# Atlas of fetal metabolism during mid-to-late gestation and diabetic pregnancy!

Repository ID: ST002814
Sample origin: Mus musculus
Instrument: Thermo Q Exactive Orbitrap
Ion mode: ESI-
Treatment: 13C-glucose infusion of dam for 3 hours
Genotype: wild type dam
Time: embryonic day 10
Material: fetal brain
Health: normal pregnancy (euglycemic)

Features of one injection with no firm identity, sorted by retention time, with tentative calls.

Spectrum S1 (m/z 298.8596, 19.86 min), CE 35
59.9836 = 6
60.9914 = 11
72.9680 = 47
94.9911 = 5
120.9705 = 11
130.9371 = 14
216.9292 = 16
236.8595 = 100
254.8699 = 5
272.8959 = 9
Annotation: Likely inorganic or metal-containing ion.

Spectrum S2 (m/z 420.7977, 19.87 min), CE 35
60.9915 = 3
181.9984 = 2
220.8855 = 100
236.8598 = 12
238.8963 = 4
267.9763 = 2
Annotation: Likely inorganic or metal-containing ion. A better scan would help confirm this.

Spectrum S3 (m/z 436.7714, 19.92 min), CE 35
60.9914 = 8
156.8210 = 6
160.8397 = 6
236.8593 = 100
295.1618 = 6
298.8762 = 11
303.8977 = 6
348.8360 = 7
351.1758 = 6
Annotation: Likely inorganic or metal-containing ion.

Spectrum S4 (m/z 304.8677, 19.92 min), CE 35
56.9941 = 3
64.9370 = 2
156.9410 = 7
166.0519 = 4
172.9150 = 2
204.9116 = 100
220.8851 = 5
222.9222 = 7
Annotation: Likely inorganic or metal-containing ion.

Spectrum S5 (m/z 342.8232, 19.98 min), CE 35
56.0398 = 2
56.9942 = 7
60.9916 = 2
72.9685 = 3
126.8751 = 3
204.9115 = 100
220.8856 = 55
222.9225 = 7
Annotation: Likely inorganic or metal-containing ion.

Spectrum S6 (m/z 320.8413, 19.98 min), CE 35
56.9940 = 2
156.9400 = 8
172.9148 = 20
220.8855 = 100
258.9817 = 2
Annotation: Likely inorganic or metal-containing ion.

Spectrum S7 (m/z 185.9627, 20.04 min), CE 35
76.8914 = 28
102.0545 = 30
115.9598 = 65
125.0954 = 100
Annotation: Likely inorganic or metal-containing ion. A better scan would help confirm this.

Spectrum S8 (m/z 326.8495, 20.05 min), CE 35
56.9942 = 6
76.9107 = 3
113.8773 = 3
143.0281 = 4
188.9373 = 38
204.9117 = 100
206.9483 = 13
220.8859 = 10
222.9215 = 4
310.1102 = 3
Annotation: Likely inorganic or metal-containing ion.

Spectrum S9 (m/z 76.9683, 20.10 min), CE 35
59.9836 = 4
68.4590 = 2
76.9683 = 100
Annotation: Likely inorganic or metal-containing ion. A better scan would help confirm this.

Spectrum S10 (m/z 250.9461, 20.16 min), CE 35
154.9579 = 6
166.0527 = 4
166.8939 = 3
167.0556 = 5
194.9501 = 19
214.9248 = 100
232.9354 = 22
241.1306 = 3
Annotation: Likely inorganic or metal-containing ion.

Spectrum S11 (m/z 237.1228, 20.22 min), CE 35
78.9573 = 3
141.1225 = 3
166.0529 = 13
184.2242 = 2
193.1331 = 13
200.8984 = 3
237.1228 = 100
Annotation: Tentative composition C12H17N2O3-. A better scan would help confirm this.

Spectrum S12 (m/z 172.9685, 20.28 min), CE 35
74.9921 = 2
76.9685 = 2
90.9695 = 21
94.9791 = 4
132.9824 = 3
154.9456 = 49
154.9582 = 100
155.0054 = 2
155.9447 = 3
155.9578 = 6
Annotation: Likely inorganic or metal-containing ion.

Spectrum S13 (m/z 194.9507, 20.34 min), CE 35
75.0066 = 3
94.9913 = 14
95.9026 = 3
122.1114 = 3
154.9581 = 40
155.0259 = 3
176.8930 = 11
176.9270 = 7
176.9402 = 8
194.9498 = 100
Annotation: Likely inorganic or metal-containing ion.

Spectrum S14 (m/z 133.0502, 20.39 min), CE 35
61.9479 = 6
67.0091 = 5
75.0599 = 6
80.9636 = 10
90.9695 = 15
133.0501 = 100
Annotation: Tentative composition C5H9O4-.

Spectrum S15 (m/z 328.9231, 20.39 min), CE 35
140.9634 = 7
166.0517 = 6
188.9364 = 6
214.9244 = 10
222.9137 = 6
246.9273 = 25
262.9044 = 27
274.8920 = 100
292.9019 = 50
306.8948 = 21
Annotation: Likely inorganic or metal-containing ion.

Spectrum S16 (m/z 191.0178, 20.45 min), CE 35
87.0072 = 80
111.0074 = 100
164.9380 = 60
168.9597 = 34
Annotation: The ion is C6H7O7-. A better scan would help confirm this. Much of the strong signal is not assigned to this ion.

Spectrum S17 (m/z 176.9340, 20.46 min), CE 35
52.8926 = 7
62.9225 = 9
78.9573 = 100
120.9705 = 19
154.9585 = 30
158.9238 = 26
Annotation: Likely inorganic or metal-containing ion. The spectrum may be mixed.

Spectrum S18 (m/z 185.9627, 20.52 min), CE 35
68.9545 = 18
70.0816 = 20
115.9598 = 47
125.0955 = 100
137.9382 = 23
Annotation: Likely inorganic or metal-containing ion. A better scan would help confirm this.

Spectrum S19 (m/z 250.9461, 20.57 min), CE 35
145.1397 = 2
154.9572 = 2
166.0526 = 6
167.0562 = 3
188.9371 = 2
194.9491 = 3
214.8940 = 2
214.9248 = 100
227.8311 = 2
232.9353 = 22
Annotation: Likely inorganic or metal-containing ion.

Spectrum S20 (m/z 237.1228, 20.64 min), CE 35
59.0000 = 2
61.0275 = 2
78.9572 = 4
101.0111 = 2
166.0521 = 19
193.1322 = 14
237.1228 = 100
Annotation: Tentative composition C12H17N2O3-. A better scan would help confirm this.
Fragment ions: 237.1228: C12H17N2O3- (precursor); 166.0521: C8H8NO3-

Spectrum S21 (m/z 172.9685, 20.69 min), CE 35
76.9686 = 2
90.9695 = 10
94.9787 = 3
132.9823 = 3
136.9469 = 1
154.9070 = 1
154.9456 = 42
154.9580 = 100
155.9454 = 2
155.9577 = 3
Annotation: Likely inorganic or metal-containing ion.

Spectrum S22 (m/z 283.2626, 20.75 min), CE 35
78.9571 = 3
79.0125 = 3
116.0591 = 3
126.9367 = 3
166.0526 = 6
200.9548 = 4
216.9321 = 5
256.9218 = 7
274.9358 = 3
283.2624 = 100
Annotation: Tentative composition C18H35O2-.

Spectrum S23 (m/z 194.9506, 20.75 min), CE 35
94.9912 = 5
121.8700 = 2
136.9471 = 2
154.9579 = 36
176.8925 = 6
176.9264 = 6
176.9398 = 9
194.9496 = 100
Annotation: Likely inorganic or metal-containing ion.

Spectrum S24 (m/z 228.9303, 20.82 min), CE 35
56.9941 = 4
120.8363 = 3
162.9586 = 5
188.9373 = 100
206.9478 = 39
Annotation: Likely inorganic or metal-containing ion.

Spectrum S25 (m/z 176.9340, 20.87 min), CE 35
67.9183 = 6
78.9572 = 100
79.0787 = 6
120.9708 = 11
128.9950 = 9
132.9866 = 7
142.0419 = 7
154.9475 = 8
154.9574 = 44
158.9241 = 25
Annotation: Likely inorganic or metal-containing ion. The spectrum may be mixed.

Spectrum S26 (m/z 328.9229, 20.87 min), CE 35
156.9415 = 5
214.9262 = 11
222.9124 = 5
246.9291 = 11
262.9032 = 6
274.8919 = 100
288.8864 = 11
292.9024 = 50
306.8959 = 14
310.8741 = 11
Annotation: Likely inorganic or metal-containing ion.

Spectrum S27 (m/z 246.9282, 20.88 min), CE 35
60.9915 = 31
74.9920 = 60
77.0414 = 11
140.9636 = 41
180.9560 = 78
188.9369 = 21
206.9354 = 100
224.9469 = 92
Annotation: Likely inorganic or metal-containing ion.

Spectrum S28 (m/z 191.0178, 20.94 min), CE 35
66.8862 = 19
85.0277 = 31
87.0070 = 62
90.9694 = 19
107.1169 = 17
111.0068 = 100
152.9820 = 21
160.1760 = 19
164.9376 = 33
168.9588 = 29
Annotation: The ion is C6H7O7-. A better scan would help confirm this. Much of the strong signal is not assigned to this ion.

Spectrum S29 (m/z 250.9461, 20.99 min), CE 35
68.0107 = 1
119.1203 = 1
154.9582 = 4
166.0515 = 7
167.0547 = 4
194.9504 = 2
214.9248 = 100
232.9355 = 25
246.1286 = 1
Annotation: Likely inorganic or metal-containing ion.

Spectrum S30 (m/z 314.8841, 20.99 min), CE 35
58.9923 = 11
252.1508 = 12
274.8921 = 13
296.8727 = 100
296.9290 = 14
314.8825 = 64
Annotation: Likely inorganic or metal-containing ion. A better scan would help confirm this.
